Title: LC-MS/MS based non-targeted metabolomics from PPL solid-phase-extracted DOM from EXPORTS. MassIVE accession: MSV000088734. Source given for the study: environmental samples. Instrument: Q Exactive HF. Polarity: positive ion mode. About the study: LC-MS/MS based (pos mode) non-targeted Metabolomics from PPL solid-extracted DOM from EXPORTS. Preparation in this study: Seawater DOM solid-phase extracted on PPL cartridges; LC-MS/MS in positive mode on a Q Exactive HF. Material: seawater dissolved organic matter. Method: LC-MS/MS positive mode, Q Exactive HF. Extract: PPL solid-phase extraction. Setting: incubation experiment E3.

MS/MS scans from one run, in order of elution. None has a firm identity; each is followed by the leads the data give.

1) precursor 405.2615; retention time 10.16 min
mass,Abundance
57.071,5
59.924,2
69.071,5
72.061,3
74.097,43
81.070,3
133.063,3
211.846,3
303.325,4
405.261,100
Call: Composition C22H38NaO5+; not identified further. This ion alone may not settle the call.

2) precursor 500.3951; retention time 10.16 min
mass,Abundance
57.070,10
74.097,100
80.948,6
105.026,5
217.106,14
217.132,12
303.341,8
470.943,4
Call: Tentative formulas, best first: C28H54NO6+ 0.59. Assuming C28H54NO6+: peaks explained: 74.097 C4H12N+, 57.070 C4H9+.

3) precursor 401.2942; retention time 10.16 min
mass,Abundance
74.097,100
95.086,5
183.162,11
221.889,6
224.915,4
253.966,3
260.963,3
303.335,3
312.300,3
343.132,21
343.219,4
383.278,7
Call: Fragments with one fitting formula: 74.097 C4H12N+. Tentative formulas, best first: C28H37N2+ 0.08.

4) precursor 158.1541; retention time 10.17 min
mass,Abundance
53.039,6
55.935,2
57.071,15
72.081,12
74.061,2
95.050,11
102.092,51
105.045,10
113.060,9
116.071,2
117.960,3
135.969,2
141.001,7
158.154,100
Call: C9H20NO+; most likely C9H19NO as [M+H]+. No structure assigned. (p = 0.87).
Possible structures for C9H19NO [M+H]+ (probability): N,N-dibutylformamide, CCCCN(C=O)CCCC 0.13; something else 0.87
Annotated peaks: m/z 158.154 C9H20NO+ (precursor); m/z 102.092 C5H12NO+ (C4H8 lost); m/z 74.061 C3H8NO+ (C6H12 lost); m/z 72.081 C4H10N+ (C5H10O lost); m/z 57.071 C4H9+ (C5H11NO lost); m/z 53.039 C4H5+ (C5H15NO lost)

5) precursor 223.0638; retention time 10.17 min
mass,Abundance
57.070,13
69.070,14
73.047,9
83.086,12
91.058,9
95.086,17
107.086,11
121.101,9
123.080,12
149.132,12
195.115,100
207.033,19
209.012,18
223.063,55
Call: Fragments with one fitting formula: 107.086 C8H11+, 95.086 C7H11+, 83.086 C6H11+, 69.070 C5H9+, 57.070 C4H9+.

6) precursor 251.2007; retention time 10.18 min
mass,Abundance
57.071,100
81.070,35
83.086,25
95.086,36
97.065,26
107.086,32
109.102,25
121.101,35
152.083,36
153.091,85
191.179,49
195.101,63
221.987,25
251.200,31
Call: C16H27O2+; most likely C16H26O2 as [M+H]+. No structure assigned. (p = 0.76).
Annotated peaks: m/z 251.200 C16H27O2+ (precursor); m/z 153.091 C9H13O2+ (C7H14 lost); m/z 152.083 C9H12O2+•; m/z 121.101 C9H13+ (C7H14O2 lost); m/z 109.102 C8H13+ (C8H14O2 lost); m/z 107.086 C8H11+ (C8H16O2 lost); m/z 97.065 C6H9O+ (C10H18O lost); m/z 95.086 C7H11+ (C9H16O2 lost); m/z 83.086 C6H11+ (C10H16O2 lost); m/z 81.070 C6H9+ (C10H18O2 lost); m/z 57.071 C4H9+ (C12H18O2 lost)

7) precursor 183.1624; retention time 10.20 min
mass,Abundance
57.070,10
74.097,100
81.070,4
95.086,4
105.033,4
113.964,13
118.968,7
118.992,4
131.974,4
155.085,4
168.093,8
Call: Fragments with one fitting formula: 74.097 C4H12N+.

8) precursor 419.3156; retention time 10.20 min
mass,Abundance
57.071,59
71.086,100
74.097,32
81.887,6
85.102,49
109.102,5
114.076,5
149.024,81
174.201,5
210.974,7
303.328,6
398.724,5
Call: C26H43O4+; most likely C26H42O4 as [M+H]+. No structure assigned. Class: Benzene and substituted derivatives. (p = 0.95).
Possible structures for C26H42O4 [M+H]+ (probability): Diisononyl phthalate, CC(C)CCCCCCOC(=O)c1ccccc1C(=O)OCCCCCCC(C)C 0.30; Bis(3,5,5-trimethylhexyl) phthalate, CC(CCOC(=O)c1ccccc1C(=O)OCCC(C)CC(C)(C)C)CC(C)(C)C 0.05; bis(2,4-dimethylheptyl) benzene-1,2-dicarboxylate, CCCC(C)CC(C)COC(=O)c1ccccc1C(=O)OCC(C)CC(C)CCC 0.03; something else 0.62
Annotated peaks: m/z 149.024 C8H5O3+; m/z 109.102 C8H13+; m/z 85.102 C6H13+; m/z 71.086 C5H11+; m/z 57.071 C4H9+

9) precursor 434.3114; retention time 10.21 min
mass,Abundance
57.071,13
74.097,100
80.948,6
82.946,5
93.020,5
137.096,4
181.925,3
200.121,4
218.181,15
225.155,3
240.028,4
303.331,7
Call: Ion formula probably C22H44NO7+. A better scan would help confirm this. (p = 0.87).
Annotated peaks: m/z 137.096 C9H13O+; m/z 74.097 C4H12N+; m/z 57.071 C4H9+

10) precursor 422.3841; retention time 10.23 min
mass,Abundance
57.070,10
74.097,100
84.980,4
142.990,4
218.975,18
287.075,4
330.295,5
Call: Fragments with one fitting formula: 74.097 C4H12N+, 57.070 C4H9+.

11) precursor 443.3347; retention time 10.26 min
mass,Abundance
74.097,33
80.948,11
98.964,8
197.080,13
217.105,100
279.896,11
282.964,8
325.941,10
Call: Fragments with one fitting formula: 74.097 C4H12N+.

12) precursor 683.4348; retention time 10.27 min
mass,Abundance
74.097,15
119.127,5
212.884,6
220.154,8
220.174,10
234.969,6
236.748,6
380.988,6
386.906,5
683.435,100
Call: Ion formula probably C35H64NaO11+. This ion alone may not settle the call.

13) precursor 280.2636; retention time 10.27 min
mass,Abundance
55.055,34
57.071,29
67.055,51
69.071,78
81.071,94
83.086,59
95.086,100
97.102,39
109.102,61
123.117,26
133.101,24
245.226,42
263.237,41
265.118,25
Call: A weak lead: FA 18:2 amide, C18H33NO, [M+H]+. (p = 0.66).
Annotated peaks: m/z 263.237 C18H31O+ (NH3 lost); m/z 245.226 C18H29+ (H2O + NH3 lost); m/z 133.101 C10H13+ (C8H21NO lost); m/z 123.117 C9H15+ (C9H19NO lost); m/z 109.102 C8H13+ (C10H21NO lost); m/z 97.102 C7H13+ (C11H21NO lost); m/z 95.086 C7H11+ (C11H23NO lost); m/z 83.086 C6H11+ (C12H23NO lost); m/z 81.071 C6H9+ (C12H25NO lost); m/z 69.071 C5H9+; m/z 67.055 C5H7+; m/z 57.071 C4H9+; m/z 55.055 C4H7+

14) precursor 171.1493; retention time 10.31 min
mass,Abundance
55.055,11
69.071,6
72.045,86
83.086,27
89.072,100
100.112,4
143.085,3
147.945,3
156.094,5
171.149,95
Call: C9H19N2O+; most likely C9H18N2O as [M+H]+. No structure assigned. (p = 0.89).
Possible structures for C9H18N2O [M+H]+ (probability): 3-Cyclohexyl-1,1-dimethylurea, CN(C)C(=O)NC1CCCCC1 0.14; something else 0.86
Annotated peaks: m/z 171.149 C9H19N2O+ (precursor); m/z 89.072 C3H9N2O+ (C6H10 lost); m/z 83.086 C6H11+ (C3H8N2O lost); m/z 72.045 C3H6NO+ (C6H13N lost); m/z 69.071 C5H9+ (C4H10N2O lost); m/z 55.055 C4H7+ (C5H12N2O lost)

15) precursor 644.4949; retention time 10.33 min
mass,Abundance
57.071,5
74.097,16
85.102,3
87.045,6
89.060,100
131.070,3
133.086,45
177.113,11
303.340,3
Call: Tentatively CCCCCCCCCCCCOCCOCCOCCOCCOCCOCCOCCOCCOCCOCCO or a related isomer (C32H66O11, [M+NH4]+). Class: Organooxygen compounds. (p = 0.65).
Possible structures for C32H66O11 [M+NH4]+ (probability): CCCCCCCCCCCCOCCOCCOCCOCCOCCOCCOCCOCCOCCOCCO 0.65; something else 0.35
Annotated peaks: m/z 177.113 C8H17O4+; m/z 133.086 C6H13O3+; m/z 89.060 C4H9O2+; m/z 87.045 C4H7O2+; m/z 57.071 C4H9+

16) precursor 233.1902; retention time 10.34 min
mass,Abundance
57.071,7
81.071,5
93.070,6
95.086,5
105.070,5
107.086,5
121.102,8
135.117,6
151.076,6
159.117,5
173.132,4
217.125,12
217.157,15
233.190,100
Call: Composition C16H25O+; not identified further. (p = 0.99).
Possible structures for C16H24O [M+H]+ (probability): 1-(2,6,6-Trimethyl-2-cyclohexen-1-yl)-1,6-heptadien-3-one, C=CCCC(=O)C=CC1C(C)=CCCC1(C)C 0.24; CC(=O)C=CC1C2=CCCCC2CCC1(C)C 0.08; something else 0.68
Annotated peaks: m/z 233.190 C16H25O+ (precursor); m/z 173.132 C13H17+ (C3H8O lost); m/z 159.117 C12H15+ (C4H10O lost); m/z 135.117 C10H15+ (C6H10O lost); m/z 121.102 C9H13+ (C7H12O lost); m/z 107.086 C8H11+ (C8H14O lost); m/z 105.070 C8H9+ (C8H16O lost); m/z 95.086 C7H11+ (C9H14O lost); m/z 93.070 C7H9+ (C9H16O lost); m/z 81.071 C6H9+ (C10H16O lost); m/z 57.071 C4H9+ (C12H16O lost)

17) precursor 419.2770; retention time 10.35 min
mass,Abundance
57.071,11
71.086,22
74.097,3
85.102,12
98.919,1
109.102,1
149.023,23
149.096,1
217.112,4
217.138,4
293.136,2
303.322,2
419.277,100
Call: Fragments with one fitting formula: 149.096 C10H13O+, 149.023 C8H5O3+, 109.102 C8H13+, 85.102 C6H13+, 74.097 C4H12N+, 71.086 C5H11+, 57.071 C4H9+. Often a marker: 149.023 (phthalate); isomers are possible.

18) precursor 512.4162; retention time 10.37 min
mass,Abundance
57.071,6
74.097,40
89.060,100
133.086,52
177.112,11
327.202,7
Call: Ion formula probably C26H58NO8+. (p = 0.89).
Annotated peaks: m/z 327.202 C14H31O8+ (C12H27N lost); m/z 177.112 C8H17O4+; m/z 133.086 C6H13O3+; m/z 89.060 C4H9O2+; m/z 57.071 C4H9+

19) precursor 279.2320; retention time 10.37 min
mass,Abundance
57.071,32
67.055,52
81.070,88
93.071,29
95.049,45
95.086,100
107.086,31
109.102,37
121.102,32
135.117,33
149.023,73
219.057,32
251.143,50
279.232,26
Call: A weak lead: FA 18:2;O, C18H32O3, [M+H-H2O]+. (p = 0.53).
Annotated peaks: m/z 279.232 C18H31O2+ (precursor); m/z 135.117 C10H15+ (C8H16O2 lost); m/z 121.102 C9H13+ (C9H18O2 lost); m/z 109.102 C8H13+ (C10H18O2 lost); m/z 107.086 C8H11+ (C10H20O2 lost); m/z 95.086 C7H11+ (C11H20O2 lost); m/z 95.049 C6H7O+ (C12H24O lost); m/z 93.071 C7H9+ (C11H22O2 lost); m/z 81.070 C6H9+ (C12H22O2 lost); m/z 67.055 C5H7+; m/z 57.071 C4H9+

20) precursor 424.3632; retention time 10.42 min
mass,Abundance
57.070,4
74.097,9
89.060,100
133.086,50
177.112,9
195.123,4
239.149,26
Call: Likely Laureth-5, CCCCCCCCCCCCOCCOCCOCCOCCOCCO or a close isomer (C22H46O6, [M+NH4]+). Class: Organooxygen compounds. (p = 0.77).
Possible structures for C22H46O6 [M+NH4]+ (probability): Laureth-5, CCCCCCCCCCCCOCCOCCOCCOCCOCCO 0.48; CCCCCCCCCCC(C)OCCOCCOCCOCCOCCO 0.17; CCCCCCCCCC(CC)OCCOCCOCCOCCOCCO 0.09; CCCCCCCC(CCCC)OCCOCCOCCOCCOCCO 0.04; something else 0.22
Annotated peaks: m/z 195.123 C8H19O5+; m/z 57.070 C4H9+

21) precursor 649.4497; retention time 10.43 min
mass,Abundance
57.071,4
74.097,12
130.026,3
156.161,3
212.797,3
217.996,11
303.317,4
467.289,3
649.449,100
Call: Composition C32H66NaO11+; not identified further. This ion alone may not settle the call.

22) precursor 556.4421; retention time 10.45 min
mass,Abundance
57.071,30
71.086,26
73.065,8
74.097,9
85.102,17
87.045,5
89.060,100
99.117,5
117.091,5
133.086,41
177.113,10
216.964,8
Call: Likely Octaethylene glycol monododecyl ether, CCCCCCCCCCCCOCCOCCOCCOCCOCCOCCOCCOCCO or a close isomer (C28H58O9, [M+NH4]+). (p = 0.74).
Possible structures for C28H58O9 [M+NH4]+ (probability): Octaethylene glycol monododecyl ether, CCCCCCCCCCCCOCCOCCOCCOCCOCCOCCOCCOCCO 0.74; something else 0.26
Annotated peaks: m/z 177.113 C8H17O4+; m/z 133.086 C6H13O3+; m/z 117.091 C6H13O2+; m/z 99.117 C7H15+; m/z 89.060 C4H9O2+; m/z 87.045 C4H7O2+; m/z 85.102 C6H13+; m/z 73.065 C4H9O+; m/z 71.086 C5H11+; m/z 57.071 C4H9+

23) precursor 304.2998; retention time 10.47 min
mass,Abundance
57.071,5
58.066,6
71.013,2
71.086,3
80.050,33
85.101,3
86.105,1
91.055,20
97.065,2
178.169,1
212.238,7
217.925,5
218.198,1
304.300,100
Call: Tentatively Benzododecinium, CCCCCCCCCCCC[N+](C)(C)Cc1ccccc1 or a related isomer (C21H38N, [M]+). (p = 0.69).
Possible structures for C21H38N [M]+ (probability): Benzododecinium, CCCCCCCCCCCC[N+](C)(C)Cc1ccccc1 0.69; Cetylpyridinium, CCCCCCCCCCCCCCCC[n+]1ccccc1 0.06; something else 0.25
Annotated peaks: m/z 304.300 C21H38N+ (precursor); m/z 212.238 C14H30N+ (C7H8 lost); m/z 91.055 C7H7+; m/z 85.101 C6H13+; m/z 80.050 C5H6N+; m/z 71.086 C5H11+; m/z 58.066 C3H8N+; m/z 57.071 C4H9+

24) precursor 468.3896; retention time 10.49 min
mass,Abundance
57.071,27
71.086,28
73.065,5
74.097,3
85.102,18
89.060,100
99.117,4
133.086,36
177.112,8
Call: Tentatively Hexaethylene glycol monododecyl ether, CCCCCCCCCCCCOCCOCCOCCOCCOCCOCCO or a related isomer (C24H50O7, [M+NH4]+). Class: Organooxygen compounds. (p = 0.57).
Possible structures for C24H50O7 [M+NH4]+ (probability): Hexaethylene glycol monododecyl ether, CCCCCCCCCCCCOCCOCCOCCOCCOCCOCCO 0.57; something else 0.43
Annotated peaks: m/z 85.102 C6H13+; m/z 73.065 C4H9O+; m/z 71.086 C5H11+; m/z 57.071 C4H9+

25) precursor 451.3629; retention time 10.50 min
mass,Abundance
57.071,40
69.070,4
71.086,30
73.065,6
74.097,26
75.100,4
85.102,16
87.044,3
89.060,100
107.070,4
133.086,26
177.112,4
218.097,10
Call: Tentatively Hexaethylene glycol monododecyl ether, CCCCCCCCCCCCOCCOCCOCCOCCOCCOCCO or a related isomer (C24H50O7, [M+H]+). (p = 0.55).
Possible structures for C24H50O7 [M+H]+ (probability): Hexaethylene glycol monododecyl ether, CCCCCCCCCCCCOCCOCCOCCOCCOCCOCCO 0.55; something else 0.45
Annotated peaks: m/z 85.102 C6H13+; m/z 73.065 C4H9O+; m/z 71.086 C5H11+; m/z 57.071 C4H9+

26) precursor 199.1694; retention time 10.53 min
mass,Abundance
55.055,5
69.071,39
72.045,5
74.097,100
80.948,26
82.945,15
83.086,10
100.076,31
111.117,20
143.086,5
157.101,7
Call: Composition C12H23O2+; not identified further. Much of the strong signal is not assigned to this ion.

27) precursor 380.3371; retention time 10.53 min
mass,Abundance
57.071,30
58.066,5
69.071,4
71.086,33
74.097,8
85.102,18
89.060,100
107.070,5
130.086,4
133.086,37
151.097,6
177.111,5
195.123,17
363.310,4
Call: Likely 3,6,9,12-Tetraoxatetracosan-1-ol, CCCCCCCCCCCCOCCOCCOCCOCCO or a close isomer (C20H42O5, [M+NH4]+). (p = 0.80).
Possible structures for C20H42O5 [M+NH4]+ (probability): 3,6,9,12-Tetraoxatetracosan-1-ol, CCCCCCCCCCCCOCCOCCOCCOCCO 0.80; 2-[2-[2-[2-(5-methylundecoxy)ethoxy]ethoxy]ethoxy]ethanol, CCCCCCC(C)CCCCOCCOCCOCCOCCO 0.05; something else 0.15
Annotated peaks: m/z 195.123 C8H19O5+ (C12H27N lost); m/z 151.097 C6H15O4+; m/z 107.070 C4H11O3+; m/z 85.102 C6H13+; m/z 71.086 C5H11+; m/z 57.071 C4H9+

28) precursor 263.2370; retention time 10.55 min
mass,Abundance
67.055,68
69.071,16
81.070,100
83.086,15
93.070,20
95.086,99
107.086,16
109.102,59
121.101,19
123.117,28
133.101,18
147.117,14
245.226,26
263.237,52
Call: Composition C18H31O+; not identified further. (p = 1.00).
Annotated peaks: m/z 263.237 C18H31O+ (precursor); m/z 245.226 C18H29+ (H2O lost); m/z 147.117 C11H15+ (C7H16O lost); m/z 133.101 C10H13+ (C8H18O lost); m/z 123.117 C9H15+ (C9H16O lost); m/z 121.101 C9H13+ (C9H18O lost); m/z 109.102 C8H13+ (C10H18O lost); m/z 107.086 C8H11+ (C10H20O lost); m/z 95.086 C7H11+ (C11H20O lost); m/z 93.070 C7H9+ (C11H22O lost); m/z 83.086 C6H11+ (C12H20O lost); m/z 81.070 C6H9+ (C12H22O lost); m/z 69.071 C5H9+ (C13H22O lost); m/z 67.055 C5H7+ (C13H24O lost)

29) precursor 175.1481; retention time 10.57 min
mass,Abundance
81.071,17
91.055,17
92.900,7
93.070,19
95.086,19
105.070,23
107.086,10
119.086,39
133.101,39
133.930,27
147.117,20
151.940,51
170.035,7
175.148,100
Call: Composition C13H19+; not identified further. (p = 1.00).
Annotated peaks: m/z 175.148 C13H19+ (precursor); m/z 147.117 C11H15+ (C2H4 lost); m/z 133.101 C10H13+ (C3H6 lost); m/z 119.086 C9H11+ (C4H8 lost); m/z 107.086 C8H11+ (C5H8 lost); m/z 105.070 C8H9+ (C5H10 lost); m/z 95.086 C7H11+ (C6H8 lost); m/z 93.070 C7H9+ (C6H10 lost); m/z 91.055 C7H7+ (C6H12 lost); m/z 81.071 C6H9+ (C7H10 lost)
